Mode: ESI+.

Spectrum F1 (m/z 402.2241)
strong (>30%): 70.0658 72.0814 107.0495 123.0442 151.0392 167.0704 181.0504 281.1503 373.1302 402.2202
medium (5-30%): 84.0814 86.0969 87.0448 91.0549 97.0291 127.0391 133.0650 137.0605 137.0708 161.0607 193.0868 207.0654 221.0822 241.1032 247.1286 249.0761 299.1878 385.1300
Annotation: By mass alone: 123.0442 C7H7O2+, 107.0495 C7H7O+, 86.0969 C5H12N+, 72.0814 C4H10N+, 70.0658 C4H8N+. Often a marker: 86.0969 (leucine or isoleucine immonium), 70.0658 (proline immonium); isomers are possible. Retention time: 491 s.

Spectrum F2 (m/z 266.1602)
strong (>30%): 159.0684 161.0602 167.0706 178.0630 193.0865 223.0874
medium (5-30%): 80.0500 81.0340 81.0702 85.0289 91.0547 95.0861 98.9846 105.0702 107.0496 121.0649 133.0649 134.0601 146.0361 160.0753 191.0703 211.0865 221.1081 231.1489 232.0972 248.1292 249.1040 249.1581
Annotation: No confident match or formula. Retention time: 494 s.

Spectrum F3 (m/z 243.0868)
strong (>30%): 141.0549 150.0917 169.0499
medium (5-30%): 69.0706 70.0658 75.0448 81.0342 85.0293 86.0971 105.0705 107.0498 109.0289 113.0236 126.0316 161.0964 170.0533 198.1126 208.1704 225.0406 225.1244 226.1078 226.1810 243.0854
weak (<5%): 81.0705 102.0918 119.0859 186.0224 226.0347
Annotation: By mass alone: 150.0917 C9H12NO+, 141.0549 C7H9O3+, 109.0289 C6H5O2+, 107.0498 C7H7O+, 81.0342 C5H5O+. Retention time: 494 s.

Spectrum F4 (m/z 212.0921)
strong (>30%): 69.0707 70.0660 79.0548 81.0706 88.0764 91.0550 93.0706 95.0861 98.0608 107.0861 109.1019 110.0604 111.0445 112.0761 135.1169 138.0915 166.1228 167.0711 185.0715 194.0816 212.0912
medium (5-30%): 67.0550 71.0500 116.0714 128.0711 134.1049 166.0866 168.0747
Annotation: Precursor loses H2O to 194.0816, CH3NO to 167.0711, CH2O2 to 166.0866, C2H2O3 to 138.0915. By mass alone: 98.0608 C5H8NO+, 93.0706 C7H9+, 91.0550 C7H7+, 88.0764 C4H10NO+, 81.0706 C6H9+. Often a marker: 91.0550 (benzyl or tropylium); isomers are possible. Retention time: 500 s.

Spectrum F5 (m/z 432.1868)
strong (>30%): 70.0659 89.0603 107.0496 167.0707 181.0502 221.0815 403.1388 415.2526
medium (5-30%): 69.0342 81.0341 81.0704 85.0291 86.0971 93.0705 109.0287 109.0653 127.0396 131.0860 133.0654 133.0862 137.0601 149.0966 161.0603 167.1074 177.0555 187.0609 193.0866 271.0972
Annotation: Ion formula probably C19H30NO10+. Retention time: 504 s.

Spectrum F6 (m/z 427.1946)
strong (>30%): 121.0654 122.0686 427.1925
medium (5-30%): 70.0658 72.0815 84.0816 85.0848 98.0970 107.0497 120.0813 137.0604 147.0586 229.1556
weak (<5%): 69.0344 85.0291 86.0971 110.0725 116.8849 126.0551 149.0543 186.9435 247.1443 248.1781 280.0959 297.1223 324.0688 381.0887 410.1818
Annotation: By mass alone: 121.0654 C8H9O+, 120.0813 C8H10N+, 107.0497 C7H7O+, 84.0816 C5H10N+, 70.0658 C4H8N+. Often a marker: 120.0813 (phenylalanine immonium), 84.0816 (lysine or pipecolate immonium), 70.0658 (proline immonium); isomers are possible. Retention time: 507 s.

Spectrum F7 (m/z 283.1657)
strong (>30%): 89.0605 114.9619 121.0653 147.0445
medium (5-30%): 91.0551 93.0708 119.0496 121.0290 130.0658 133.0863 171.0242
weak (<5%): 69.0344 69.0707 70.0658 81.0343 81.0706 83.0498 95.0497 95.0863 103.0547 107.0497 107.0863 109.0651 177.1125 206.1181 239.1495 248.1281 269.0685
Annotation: Ion formula probably C14H23N2O4+. Retention time: 508 s.

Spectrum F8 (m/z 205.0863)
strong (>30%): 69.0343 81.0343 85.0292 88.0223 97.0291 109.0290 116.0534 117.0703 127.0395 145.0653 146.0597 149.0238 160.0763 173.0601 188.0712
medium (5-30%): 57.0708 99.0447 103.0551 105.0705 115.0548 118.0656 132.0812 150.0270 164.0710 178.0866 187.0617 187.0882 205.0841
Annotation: Precursor loses CH4O to 173.0601, C4H8 to 149.0238, C2H4O2 to 145.0653, C6H6 to 127.0395. Ion formula C12H13O3+; adduct and structure open. Retention time: 511 s.

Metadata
Organism or sample type: Cyrtopodium glutiniferum
Mass spectrometer: Q Exactive Plus
Preparation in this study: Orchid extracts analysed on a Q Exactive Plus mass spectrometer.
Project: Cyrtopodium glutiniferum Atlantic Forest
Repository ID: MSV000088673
